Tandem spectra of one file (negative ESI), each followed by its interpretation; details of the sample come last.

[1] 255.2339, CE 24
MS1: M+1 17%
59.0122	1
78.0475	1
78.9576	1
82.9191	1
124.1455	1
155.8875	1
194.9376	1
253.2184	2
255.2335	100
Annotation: Ion C16H31O2-, likely [M-H]- of C16H32O2; structure open. Retention 95 s.

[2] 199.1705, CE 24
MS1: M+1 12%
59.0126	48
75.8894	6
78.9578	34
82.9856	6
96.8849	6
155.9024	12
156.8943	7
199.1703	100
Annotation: Ion formula probably C12H23O2-. This scan alone may not settle the call. Retention 94 s.

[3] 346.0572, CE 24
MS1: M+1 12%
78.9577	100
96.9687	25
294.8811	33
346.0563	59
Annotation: Ion C10H13N5O7P-, likely [M-H]- of C10H14N5O7P; structure open. Retention 91 s.

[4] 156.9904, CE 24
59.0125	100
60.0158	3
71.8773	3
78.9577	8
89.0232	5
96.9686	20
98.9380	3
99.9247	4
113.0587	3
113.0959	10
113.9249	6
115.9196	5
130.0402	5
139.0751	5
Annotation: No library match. Formula: undetermined. Neutral losses: H3PO4 to 59.0125. The spectrum may be mixed. Retention 90 s.

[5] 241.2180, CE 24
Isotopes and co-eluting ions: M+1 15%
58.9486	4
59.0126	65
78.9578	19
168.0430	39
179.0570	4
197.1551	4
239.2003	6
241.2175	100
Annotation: Ion C15H29O2-, likely [M-H]- of C15H30O2; structure open. Retention 93 s.

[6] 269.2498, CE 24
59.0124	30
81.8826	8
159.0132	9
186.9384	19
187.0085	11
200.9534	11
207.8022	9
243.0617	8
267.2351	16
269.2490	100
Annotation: Ion formula probably C17H33O2-. The spectrum may be mixed. Retention 95 s.

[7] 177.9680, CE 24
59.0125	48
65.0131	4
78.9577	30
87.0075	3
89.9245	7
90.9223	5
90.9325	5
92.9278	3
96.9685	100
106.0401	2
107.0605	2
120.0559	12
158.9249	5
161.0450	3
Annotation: Likely inorganic or metal-containing ion. Estimated probability 0.80. The spectrum may be mixed. Retention 95 s.

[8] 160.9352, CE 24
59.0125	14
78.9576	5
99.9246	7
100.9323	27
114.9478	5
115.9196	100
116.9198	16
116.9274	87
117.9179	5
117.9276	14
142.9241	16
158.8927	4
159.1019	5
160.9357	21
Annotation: Likely inorganic or metal-containing ion. Estimated probability 0.80. The spectrum may be mixed. Retention 90 s.

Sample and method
Species: Homo sapiens
Acquired on: Thermo Q Exactive Orbitrap
Study design: Untargeted lipidomics of three human cell types (THP1, K562 and mobilized peripheral blood CD34+ cells) at baseline, focusing on phospholipids relevant to endosomal antiviral immunity. The design compares cell types, each with three replicates, in both ionisation polarities.
This injection: material: cultured cells; genotype: IFITM3 overexpression; strain: THP1; chromatography: Reversed phase; ACQUITY UPLC HSS T3 (150 x 2.1mm,1.8um); group: THP1 Oe-IFITM3
Dataset: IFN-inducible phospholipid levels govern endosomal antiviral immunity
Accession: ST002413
